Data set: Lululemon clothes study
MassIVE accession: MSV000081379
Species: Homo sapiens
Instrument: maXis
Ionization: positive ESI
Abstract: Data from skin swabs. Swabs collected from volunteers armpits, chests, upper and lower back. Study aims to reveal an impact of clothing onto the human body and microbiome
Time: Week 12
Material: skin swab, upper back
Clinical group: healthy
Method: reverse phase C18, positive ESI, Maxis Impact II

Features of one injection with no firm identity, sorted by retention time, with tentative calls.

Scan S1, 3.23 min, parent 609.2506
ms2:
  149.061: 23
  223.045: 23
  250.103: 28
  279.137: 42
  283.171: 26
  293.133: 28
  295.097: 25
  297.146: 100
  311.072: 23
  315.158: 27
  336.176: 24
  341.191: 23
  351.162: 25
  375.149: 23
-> Tentative composition C30H41O13+. A better scan would help confirm this.
Annotated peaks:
  149.061 = C9H9O2+
  223.045 = C7H11O8+
  279.137 = C19H19O2+
  283.171 = C19H23O2+
  293.133 = C23H17+
  295.097 = C18H15O4+
  297.146 = C19H21O3+
  311.072 = C21H11O3+
  315.158 = C19H23O4+
  375.149 = C13H27O12+

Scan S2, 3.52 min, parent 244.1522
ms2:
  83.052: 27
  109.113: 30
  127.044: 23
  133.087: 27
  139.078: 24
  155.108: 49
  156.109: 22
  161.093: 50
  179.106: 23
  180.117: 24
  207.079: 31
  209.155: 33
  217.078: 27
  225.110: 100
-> Tentative composition C12H22NO4+. A better scan would help confirm this. Some main peaks are unassigned, so the spectrum may be mixed.

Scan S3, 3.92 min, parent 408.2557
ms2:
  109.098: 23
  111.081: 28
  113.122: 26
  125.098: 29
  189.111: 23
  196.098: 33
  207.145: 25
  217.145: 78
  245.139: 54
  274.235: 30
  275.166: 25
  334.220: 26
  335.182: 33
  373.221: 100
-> Losses from the precursor: H2O + NH3 to 373.221.

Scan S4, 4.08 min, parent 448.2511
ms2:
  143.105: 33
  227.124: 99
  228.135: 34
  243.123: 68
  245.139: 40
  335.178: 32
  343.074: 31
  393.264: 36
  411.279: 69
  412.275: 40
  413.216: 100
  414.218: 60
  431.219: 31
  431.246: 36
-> Losses from the precursor: H2O + NH3 to 413.216, HCl to 412.275.

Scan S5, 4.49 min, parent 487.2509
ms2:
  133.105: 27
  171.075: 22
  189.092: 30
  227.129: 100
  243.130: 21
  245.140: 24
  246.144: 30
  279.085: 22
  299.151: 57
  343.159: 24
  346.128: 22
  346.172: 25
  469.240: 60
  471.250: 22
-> Losses from the precursor: H2O to 469.240.

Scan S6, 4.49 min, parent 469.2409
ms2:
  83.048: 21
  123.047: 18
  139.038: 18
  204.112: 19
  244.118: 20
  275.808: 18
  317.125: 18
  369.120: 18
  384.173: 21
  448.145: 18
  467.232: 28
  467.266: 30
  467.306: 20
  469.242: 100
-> Tentative composition C22H38NaO9+. Another ion of the same compound would help confirm this.

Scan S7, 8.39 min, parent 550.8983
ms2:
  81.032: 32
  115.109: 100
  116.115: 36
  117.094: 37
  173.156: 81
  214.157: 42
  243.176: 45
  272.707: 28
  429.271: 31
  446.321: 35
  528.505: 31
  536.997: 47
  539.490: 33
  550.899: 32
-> Unassigned.

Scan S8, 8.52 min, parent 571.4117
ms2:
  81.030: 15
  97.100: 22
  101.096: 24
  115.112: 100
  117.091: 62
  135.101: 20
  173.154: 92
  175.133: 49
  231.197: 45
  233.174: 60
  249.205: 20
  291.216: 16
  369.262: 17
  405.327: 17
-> Fragments with one fitting formula: 135.101 C6H15O3+, 97.100 C7H13+.

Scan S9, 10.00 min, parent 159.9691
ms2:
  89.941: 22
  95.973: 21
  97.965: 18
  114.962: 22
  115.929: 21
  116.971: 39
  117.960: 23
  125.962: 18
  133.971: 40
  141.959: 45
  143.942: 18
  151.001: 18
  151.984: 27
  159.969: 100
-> Losses from the precursor: H2O to 141.959, C2H2O to 117.960.
